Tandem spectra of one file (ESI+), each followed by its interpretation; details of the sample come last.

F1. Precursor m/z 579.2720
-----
> 70.0660;9 [C4H8N+]
> 110.0705;80 [C5H8N3+]
> 111.0757;13
> 178.0577;12
> 181.0569;13
> 212.1156;14
> 251.1464;18 [C7H19N6O4+]
> 257.1389;27 [C14H17N4O+]
> 285.1336;100 [C15H17N4O2+]
> 286.1373;17
> 387.1764;19
> 391.9777;9
> 414.1877;70 [C30H24NO+]
> 415.1857;10 [C23H23N6O2+]
> 432.2003;66 [C24H26N5O3+]
> 433.1978;10
> 441.2128;11 [C28H29N2O3+]
> 533.1962;9
> 539.2296;9
> 550.1219;13
> 551.2776;17 [C32H35N6O3+ loss of CO]
> 579.2673;56 [precursor]
-----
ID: Tentative composition C33H35N6O4+.

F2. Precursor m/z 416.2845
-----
> 45.0339;15 [C2H5O+]
> 46.0658;100
> 86.0965;5
> 89.0605;24 [C4H9O2+]
> 103.0391;10 [C4H7O3+]
> 110.0696;10
> 121.0476;3
> 123.0811;3
> 133.0852;35 [C6H13O3+]
> 141.0183;4
> 158.0895;3
> 176.0558;4
> 176.0779;5
> 177.1092;8
> 191.0953;5
> 195.0594;5
> 196.0634;4
> 283.1033;4
> 284.9529;5
> 292.1132;6
> 323.1695;4
> 371.2256;11 [C16H35O9+ loss of C2H7N]
-----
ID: Tentative composition C18H42NO9+.

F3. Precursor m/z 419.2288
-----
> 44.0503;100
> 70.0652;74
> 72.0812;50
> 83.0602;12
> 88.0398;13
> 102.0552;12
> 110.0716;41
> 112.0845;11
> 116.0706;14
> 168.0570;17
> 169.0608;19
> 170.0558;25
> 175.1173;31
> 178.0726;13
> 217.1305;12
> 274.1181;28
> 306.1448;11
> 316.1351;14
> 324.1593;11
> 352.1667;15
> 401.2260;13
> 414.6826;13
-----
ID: By mass alone: 116.0706 C5H10NO2+, 102.0552 C4H8NO2+, 88.0398 C3H6NO2+, 83.0602 C4H7N2+, 72.0812 C4H10N+, 70.0652 C4H8N+, 44.0503 C2H6N+.

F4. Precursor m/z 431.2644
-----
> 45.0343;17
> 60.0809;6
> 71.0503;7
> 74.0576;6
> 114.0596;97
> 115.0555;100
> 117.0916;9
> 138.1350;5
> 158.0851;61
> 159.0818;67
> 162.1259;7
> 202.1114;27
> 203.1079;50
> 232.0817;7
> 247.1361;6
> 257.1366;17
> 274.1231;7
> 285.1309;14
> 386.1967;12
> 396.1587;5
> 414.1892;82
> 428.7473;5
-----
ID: By mass alone: 117.0916 C6H13O2+, 71.0503 C4H7O+, 60.0809 C3H10N+, 45.0343 C2H5O+.

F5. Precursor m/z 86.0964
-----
> 40.9695;17
> 41.0389;38 [C3H5+ loss of C2H7N]
> 42.0334;13 [C2H4N+ loss of C3H8]
> 43.0561;6
> 44.0502;100 [C2H6N+ loss of C3H6]
> 55.9342;13
> 56.0493;11 [C3H6N+ loss of C2H6]
> 56.9348;15
> 57.0339;19
> 57.0570;5
> 57.9420;24
> 58.0565;4
> 69.0292;12
> 69.0714;21
> 71.0730;42
-----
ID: Ion C5H12N+, likely [M+H]+ of C5H11N; structure open.

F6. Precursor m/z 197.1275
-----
> 40.9877;18
> 43.0545;23 [C3H7+]
> 56.0495;100 [C3H6N+]
> 58.0663;78
> 58.9943;52
> 68.9647;18
> 69.0339;32 [C4H5O+]
> 69.0705;22 [C5H9+]
> 70.0629;17
> 71.0121;33 [C3H3O2+]
> 72.0814;24 [C4H10N+]
> 86.0591;36 [C4H8NO+]
> 86.0965;40 [C5H12N+]
> 113.0724;22
> 123.0818;17
> 141.1379;72 [C8H17N2+ loss of C2O2]
> 146.9851;18
> 149.0263;17
> 151.8595;16
> 169.1362;19
> 179.1046;37
> 179.1267;19
-----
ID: Ion C10H17N2O2+, likely [M+H]+ of C10H16N2O2; structure open.

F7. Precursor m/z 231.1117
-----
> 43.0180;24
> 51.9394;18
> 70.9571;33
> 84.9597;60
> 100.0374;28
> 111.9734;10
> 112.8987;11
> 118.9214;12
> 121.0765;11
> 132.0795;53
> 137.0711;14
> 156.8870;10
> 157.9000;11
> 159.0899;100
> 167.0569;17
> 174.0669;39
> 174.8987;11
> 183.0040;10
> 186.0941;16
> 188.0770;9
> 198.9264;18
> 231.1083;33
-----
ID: Ion C13H15N2O2+, likely [M+H]+ of C13H14N2O2; structure open. Some main peaks are unassigned, so the spectrum may be mixed.

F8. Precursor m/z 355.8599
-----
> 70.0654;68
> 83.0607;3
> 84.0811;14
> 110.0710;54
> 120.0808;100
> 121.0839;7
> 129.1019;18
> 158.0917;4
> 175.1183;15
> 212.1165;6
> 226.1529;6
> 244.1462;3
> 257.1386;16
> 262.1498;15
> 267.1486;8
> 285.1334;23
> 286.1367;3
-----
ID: By mass alone: 120.0808 C8H10N+, 84.0811 C5H10N+, 70.0654 C4H8N+.

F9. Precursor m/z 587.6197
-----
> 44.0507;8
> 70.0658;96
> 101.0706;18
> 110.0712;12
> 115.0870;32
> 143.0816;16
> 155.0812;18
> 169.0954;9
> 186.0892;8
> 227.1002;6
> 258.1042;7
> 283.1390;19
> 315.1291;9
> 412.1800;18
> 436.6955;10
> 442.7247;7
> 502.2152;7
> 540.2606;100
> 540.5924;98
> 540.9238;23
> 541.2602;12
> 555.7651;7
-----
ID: By mass alone: 115.0870 C5H11N2O+, 101.0706 C4H9N2O+, 70.0658 C4H8N+.

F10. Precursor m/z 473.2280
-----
> 44.0502;9 [C2H6N+]
> 58.0655;7 [C3H8N+]
> 71.0677;11
> 75.0545;6 [C2H7N2O+]
> 86.0963;100 [C5H12N+]
> 104.0511;4
> 110.0703;8
> 115.0481;6
> 120.0787;4
> 163.9107;5
> 227.0641;4
> 228.1294;6
> 237.0390;4 [C11H9O6+]
> 274.1515;4
> 297.1938;12 [C19H25N2O+]
> 355.1594;3
> 396.9323;4
> 398.1765;4
> 400.1422;6
> 413.1747;4
> 428.0611;5
> 473.2284;23 [precursor]
-----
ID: Ion C25H33N2O7+, likely [M+H]+ of C25H32N2O7; structure open. Likely class: Benzazepines.
Chance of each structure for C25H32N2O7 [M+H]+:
- 0.45 2-Hydroxy-imipramine glucuronide, CN(C)CCCN1c2ccccc2CCc2cc(OC3OC(C(=O)O)C(O)C(O)C3O)ccc21
- 0.03 CN(C)CCCN1c2ccccc2CCc2ccc(OC3OC(C(=O)O)C(O)C(O)C3O)cc21 (in silico)
- 0.52 not listed

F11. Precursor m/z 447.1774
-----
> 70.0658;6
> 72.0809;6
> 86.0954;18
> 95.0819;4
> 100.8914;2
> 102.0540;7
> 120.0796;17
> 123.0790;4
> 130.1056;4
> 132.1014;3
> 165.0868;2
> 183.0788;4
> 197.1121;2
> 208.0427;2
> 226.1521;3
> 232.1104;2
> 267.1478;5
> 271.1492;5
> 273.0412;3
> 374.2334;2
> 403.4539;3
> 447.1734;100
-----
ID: By mass alone: 102.0540 C4H8NO2+, 86.0954 C5H12N+, 72.0809 C4H10N+, 70.0658 C4H8N+.

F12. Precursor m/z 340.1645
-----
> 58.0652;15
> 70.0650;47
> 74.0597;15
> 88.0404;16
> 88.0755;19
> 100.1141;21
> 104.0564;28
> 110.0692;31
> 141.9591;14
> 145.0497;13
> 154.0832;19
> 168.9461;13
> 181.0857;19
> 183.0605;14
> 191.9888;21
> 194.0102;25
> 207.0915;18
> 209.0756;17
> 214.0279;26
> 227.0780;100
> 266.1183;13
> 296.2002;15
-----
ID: By mass alone: 88.0755 C4H10NO+, 88.0404 C3H6NO2+, 74.0597 C3H8NO+, 70.0650 C4H8N+, 58.0652 C3H8N+.

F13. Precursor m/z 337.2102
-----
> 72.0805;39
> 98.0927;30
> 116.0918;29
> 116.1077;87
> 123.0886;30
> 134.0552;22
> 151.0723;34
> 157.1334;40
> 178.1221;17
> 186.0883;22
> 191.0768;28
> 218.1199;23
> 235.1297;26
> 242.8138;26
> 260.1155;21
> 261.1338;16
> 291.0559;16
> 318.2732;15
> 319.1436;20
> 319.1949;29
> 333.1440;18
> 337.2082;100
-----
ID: By mass alone: 116.1077 C6H14NO+, 72.0805 C4H10N+.

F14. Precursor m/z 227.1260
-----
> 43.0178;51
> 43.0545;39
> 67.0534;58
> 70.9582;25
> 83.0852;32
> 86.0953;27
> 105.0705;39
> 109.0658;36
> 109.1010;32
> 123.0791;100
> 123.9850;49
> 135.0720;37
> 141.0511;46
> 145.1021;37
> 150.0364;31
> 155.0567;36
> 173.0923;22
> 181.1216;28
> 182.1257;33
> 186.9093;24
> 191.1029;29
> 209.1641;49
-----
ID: Precursor loses CH2O2 to 181.1216. By mass alone: 109.1010 C8H13+, 86.0953 C5H12N+, 83.0852 C6H11+, 43.0545 C3H7+, 43.0178 C2H3O+.

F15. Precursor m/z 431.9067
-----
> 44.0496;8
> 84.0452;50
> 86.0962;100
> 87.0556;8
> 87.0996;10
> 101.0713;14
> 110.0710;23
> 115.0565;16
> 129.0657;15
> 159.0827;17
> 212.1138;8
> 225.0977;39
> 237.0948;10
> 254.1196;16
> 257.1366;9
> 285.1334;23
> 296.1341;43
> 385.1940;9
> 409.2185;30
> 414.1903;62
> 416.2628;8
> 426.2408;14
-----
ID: By mass alone: 101.0713 C4H9N2O+, 87.0556 C3H7N2O+, 86.0962 C5H12N+, 84.0452 C4H6NO+, 44.0496 C2H6N+.

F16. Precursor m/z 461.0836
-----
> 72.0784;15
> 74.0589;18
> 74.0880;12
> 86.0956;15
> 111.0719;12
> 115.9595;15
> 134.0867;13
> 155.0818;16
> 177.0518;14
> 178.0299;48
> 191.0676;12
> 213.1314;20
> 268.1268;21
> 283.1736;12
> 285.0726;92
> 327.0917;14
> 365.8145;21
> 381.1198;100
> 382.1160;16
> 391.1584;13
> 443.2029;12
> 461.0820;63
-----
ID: Precursor loses HPO3 to 381.1198. By mass alone: 86.0956 C5H12N+, 74.0589 C3H8NO+.

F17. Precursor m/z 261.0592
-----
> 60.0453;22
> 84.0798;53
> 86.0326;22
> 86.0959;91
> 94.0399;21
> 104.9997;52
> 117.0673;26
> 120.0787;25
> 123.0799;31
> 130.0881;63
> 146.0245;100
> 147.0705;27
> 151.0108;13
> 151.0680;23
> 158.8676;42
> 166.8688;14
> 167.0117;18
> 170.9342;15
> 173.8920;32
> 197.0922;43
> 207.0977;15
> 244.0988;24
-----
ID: By mass alone: 60.0453 C2H6NO+.

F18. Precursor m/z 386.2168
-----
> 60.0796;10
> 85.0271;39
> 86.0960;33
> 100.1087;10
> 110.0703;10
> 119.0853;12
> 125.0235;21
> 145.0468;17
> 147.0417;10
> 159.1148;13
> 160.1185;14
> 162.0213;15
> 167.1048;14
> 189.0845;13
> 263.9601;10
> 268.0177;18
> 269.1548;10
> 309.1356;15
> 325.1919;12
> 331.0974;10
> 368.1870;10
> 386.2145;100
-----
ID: By mass alone: 119.0853 C9H11+, 86.0960 C5H12N+, 60.0796 C3H10N+.

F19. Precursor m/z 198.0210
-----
> 43.0180;19 [C2H3O+]
> 65.0391;100 [C5H5+]
> 82.9804;6 [H3O3S+]
> 86.0592;3
> 92.0484;21 [C6H6N+]
> 93.0327;7 [C6H5O+]
> 106.0268;4
> 108.0439;45 [C6H6NO+ loss of C2H2O2S]
> 118.9157;4
> 124.1140;6
> 132.0618;4
> 134.0606;21 [C8H8NO+ loss of O2S]
> 139.1230;6
> 140.0528;6
> 150.0909;3
> 152.1164;3
> 155.0864;7
> 180.1218;4
> 182.0947;4
> 192.8666;3
-----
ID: Tentative composition C8H8NO3S+.

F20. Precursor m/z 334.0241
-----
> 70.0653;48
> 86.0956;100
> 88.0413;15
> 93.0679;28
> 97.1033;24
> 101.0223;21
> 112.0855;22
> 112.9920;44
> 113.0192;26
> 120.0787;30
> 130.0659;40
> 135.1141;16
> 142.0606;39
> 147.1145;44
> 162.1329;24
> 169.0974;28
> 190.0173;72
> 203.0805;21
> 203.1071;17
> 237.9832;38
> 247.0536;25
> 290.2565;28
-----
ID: By mass alone: 130.0659 C9H8N+, 86.0956 C5H12N+, 70.0653 C4H8N+.

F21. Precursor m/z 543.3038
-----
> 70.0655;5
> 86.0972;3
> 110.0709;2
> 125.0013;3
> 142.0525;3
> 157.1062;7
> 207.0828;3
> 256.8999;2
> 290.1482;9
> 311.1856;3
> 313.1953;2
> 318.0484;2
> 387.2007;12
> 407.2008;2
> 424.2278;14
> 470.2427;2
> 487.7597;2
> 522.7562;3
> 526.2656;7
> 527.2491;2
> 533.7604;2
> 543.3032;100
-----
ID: By mass alone: 86.0972 C5H12N+, 70.0655 C4H8N+.

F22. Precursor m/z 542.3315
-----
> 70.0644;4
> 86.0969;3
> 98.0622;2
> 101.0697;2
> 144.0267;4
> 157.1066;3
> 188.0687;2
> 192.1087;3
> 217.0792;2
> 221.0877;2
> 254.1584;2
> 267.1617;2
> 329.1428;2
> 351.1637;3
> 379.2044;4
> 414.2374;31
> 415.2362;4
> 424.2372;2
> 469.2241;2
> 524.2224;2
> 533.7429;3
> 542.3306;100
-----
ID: By mass alone: 101.0697 C4H9N2O+, 86.0969 C5H12N+, 70.0644 C4H8N+.

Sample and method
Organism or sample type: Homo sapiens
Mass spectrometer: 6545 Q-TOF LC/MS
Study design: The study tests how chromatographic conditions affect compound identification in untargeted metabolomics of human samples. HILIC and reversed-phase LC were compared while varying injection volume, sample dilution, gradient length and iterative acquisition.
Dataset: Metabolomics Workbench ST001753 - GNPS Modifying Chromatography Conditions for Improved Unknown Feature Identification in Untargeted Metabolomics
